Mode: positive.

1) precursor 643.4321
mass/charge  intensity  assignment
176.0652  3.6
200.9514  3.6
233.0205  4.6  C10H10KO4+
233.0764  73.1  C8H18KO5+
234.0793  14.3
333.1531  4.0
365.1241  5.6
641.4610  5.5
641.5179  4.9
643.4271  100.0  precursor
-> Best ion formula, uncertain: C37H64KO6+. Another ion of the same compound would help confirm this. RT 9.2 min.

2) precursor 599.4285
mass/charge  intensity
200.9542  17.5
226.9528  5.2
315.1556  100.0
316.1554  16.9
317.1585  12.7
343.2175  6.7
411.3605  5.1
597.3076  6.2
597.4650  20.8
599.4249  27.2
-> Best ion formula, uncertain: C35H60NaO6+. Another ion of the same compound would help confirm this. RT 9.3 min.

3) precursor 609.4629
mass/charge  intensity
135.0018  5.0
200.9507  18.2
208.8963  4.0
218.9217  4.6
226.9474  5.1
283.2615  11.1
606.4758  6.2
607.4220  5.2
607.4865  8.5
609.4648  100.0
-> Ion formula C38H66KO3+; adduct and structure open. Another ion of the same compound would help confirm this. RT 9.3 min.

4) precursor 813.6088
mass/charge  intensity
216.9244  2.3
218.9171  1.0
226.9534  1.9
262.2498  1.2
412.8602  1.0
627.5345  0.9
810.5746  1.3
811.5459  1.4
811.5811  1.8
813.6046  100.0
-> Best ion formula, uncertain: C45H86N2O8P+. Another ion of the same compound would help confirm this. RT 9.5 min.

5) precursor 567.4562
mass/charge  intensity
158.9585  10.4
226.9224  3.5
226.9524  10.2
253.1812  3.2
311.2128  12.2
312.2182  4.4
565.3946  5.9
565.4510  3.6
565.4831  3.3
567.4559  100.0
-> Best ion formula, uncertain: C36H64KO2+. Another ion of the same compound would help confirm this. RT 9.5 min.

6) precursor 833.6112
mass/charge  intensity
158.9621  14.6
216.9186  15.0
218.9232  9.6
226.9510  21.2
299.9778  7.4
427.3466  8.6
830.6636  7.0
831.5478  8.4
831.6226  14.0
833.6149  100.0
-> Best ion formula, uncertain: C48H86N2O7P+. Another ion of the same compound would help confirm this. RT 9.6 min.

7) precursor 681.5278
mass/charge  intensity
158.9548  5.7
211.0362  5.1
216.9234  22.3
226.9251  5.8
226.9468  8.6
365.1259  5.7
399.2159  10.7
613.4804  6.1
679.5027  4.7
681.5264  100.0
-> Reads as inorganic or metal-containing ion. This scan alone may not settle the call. RT 9.7 min.

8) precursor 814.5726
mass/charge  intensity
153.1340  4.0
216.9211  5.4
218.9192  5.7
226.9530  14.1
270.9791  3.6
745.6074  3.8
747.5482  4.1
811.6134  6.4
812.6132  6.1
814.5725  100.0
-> Best ion formula, uncertain: C48H81NO7P+. Another ion of the same compound would help confirm this. RT 10.0 min.

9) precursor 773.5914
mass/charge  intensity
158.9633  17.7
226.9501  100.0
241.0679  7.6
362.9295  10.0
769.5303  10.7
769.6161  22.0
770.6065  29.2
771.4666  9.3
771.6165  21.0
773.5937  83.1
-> Best ion formula, uncertain: C43H83NO8P+. What was isolated is the M+1 isotope of that ion. RT 10.1 min.

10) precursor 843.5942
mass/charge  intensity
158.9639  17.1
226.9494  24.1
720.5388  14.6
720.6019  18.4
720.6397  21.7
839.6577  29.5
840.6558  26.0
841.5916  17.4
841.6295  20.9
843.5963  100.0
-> Best ion formula, uncertain: C50H84O8P+. Another ion of the same compound would help confirm this. Much of the strong signal is not assigned to this ion. RT 10.2 min.

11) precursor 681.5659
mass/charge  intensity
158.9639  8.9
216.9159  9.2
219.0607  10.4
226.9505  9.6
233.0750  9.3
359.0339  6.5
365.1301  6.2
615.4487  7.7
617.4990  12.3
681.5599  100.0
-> Best ion formula, uncertain: C41H77O7+. Another ion of the same compound would help confirm this. RT 10.3 min.

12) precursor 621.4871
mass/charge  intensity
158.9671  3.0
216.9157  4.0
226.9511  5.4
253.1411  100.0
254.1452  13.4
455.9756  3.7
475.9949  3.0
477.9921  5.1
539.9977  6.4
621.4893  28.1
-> Ion C39H66NaO4+, likely [M+Na]+ of C39H66O4; structure open. This scan alone may not settle the call. RT 10.7 min.
Structure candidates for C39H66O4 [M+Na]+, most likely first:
- CC(C)CCCC(C)C1CCC2C3CC=C4CC(OC(=O)CCCCCCCCCCC(=O)O)CCC4(C)C3CCC12C 22%
- CCOC(=O)CCCCCCCCC(=O)OC1CCC2(C)C(=CCC3C2CCC2(C)C(C(C)CCCC(C)C)CCC32)C1 14%
- not listed 64%

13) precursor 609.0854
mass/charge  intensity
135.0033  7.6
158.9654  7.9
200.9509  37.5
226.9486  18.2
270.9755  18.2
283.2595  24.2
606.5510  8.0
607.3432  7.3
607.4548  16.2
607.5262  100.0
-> Reads as inorganic or metal-containing ion. RT 10.8 min.

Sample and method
Source given for the study: animalia
MS platform: maXis
Preparation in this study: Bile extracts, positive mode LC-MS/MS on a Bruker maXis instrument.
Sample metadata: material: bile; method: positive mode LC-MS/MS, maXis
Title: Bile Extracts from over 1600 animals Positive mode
Tags: Bile Acids, Animals, Bile Salts
MassIVE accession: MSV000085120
